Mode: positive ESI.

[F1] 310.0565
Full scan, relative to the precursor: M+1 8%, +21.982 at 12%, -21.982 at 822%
strong (>30%): 190.0145 [C4H9NNaO4S+ loss of C4H8O4] 148.0039 274.0355 226.0144
medium (5-30%): 143.0316 [C4H8NaO4+ loss of C4H9NO4S]
weak (<5%): 256.0249 149.0210 194.0790 208.0124 119.0107 185.0422 213.1234 292.0457 214.0142 231.0288 231.0412 122.0602
C8H17NNaO8S+; most likely C8H17NO8S as [M+Na]+. No structure assigned. Eluted at 614 s. CE 30.
Ranked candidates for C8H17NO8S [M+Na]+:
- O=CC(NCCS(=O)(=O)O)C(O)C(O)C(O)CO (in silico): 0.18
- none of these: 0.82

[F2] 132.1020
strong (>30%): 86.0607 [C4H8NO+ loss of C2H6O] 68.0502 [C4H6N+ loss of C2H8O2]
medium (5-30%): 132.1021 [C6H14NO2+ precursor]
weak (<5%): 114.0554 70.0658 114.0917 96.0813 71.0498 58.0659
Tentatively Leucine, CC(C)CC(N)C(=O)O or a related isomer (C6H13NO2, [M+H]+). Class: Carboxylic acids and derivatives. The spectrum may be mixed. Eluted at 617 s. CE 30.
Ranked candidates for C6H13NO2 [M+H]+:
- Leucine, CC(C)CC(N)C(=O)O: 0.53
- Isoleucine, CCC(C)C(N)C(=O)O: 0.04
- none of these: 0.43

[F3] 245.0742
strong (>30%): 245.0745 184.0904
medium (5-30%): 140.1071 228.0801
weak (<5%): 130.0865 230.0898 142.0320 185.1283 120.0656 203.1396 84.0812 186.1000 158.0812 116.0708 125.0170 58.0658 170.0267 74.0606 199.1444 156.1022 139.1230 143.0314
Low-mass fragments fit 120.0656 C4H10NO3+, 116.0708 C5H10NO2+. The spectrum may be mixed. Eluted at 621 s. CE 30.

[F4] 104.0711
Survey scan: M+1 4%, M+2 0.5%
strong (>30%): 60.0815 [C3H10N+ loss of CO2]
medium (5-30%): 86.0606 [C4H8NO+ loss of H2O] 58.0658 [C3H8N+ loss of CH2O2] 104.0710 [C4H10NO2+ precursor] 57.0342 [C3H5O+ loss of CH5NO]
weak (<5%): 59.0736 56.0090 50.8958
C4H10NO2+; most likely C4H9NO2 as [M+H]+. No structure assigned. Eluted at 621 s. CE 30.

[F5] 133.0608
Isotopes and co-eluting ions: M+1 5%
strong (>30%): 91.0588 87.0558 [C3H7N2O+ loss of CH2O2] 133.0608 [C4H9N2O3+ precursor] 76.0399 [C2H6NO2+ loss of C2H3NO] 90.0554 [C3H8NO2+ loss of HNCO] 116.0345 [C4H6NO3+ loss of NH3] 86.0242 [C3H4NO2+ loss of CH5NO]
medium (5-30%): 58.0294 [C2H4NO+ loss of C2H5NO2] 88.0398 [C3H6NO2+ loss of CH3NO] 115.0502 [C4H7N2O2+ loss of H2O]
weak (<5%): 88.0590 69.0535 86.0603 60.0182 54.0467 73.0056
C4H9N2O3+; most likely C4H8N2O3 as [M+H]+. No structure assigned. Class: Carboxylic acids and derivatives. Eluted at 624 s. CE 30.
Ranked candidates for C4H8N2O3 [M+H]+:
- Glycyl-glycine, NCC(=O)NCC(=O)O: 0.30
- 2-(2-aminooxyethenylamino)acetic acid, NOC=CNCC(=O)O: 0.12
- none of these: 0.58

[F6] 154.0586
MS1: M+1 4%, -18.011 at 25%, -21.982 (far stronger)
strong (>30%): 136.0483 [C4H7N3NaO+ loss of H2O]
weak (<5%): 154.0587 [C4H9N3NaO2+ precursor]
[M+Na]+ of C4H9N3O2; best candidate, uncertain: Creatine, CN(CC(=O)O)C(=N)N. Class: Carboxylic acids and derivatives. This scan alone may not settle the call. Eluted at 626 s. CE 30.
Ranked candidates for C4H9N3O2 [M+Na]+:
- Creatine, CN(CC(=O)O)C(=N)N: 0.69
- 2-carbamimidamidopropanoic acid, CC(NC(=N)N)C(=O)O: 0.06
- none of these: 0.25

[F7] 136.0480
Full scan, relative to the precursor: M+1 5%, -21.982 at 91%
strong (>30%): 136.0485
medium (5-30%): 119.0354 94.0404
The ion is C4H7N3NaO+. This ion alone may not settle the call. Eluted at 627 s. CE 30.

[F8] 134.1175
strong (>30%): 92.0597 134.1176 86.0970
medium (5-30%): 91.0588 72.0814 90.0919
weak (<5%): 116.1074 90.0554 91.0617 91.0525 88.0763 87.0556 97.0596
The ion is C6H16NO2+. The spectrum may be mixed. Eluted at 628 s. CE 30.

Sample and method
Species: Mus musculus
Instrument: Thermo Q Exactive HF-X Orbitrap
Sample: treatment: fasting 18 h; genotype: hepatic Pptc7 knockout; method: HILIC positive mode; extract: acetonitrile/methanol/water 4/4/2; material: Liver
Project: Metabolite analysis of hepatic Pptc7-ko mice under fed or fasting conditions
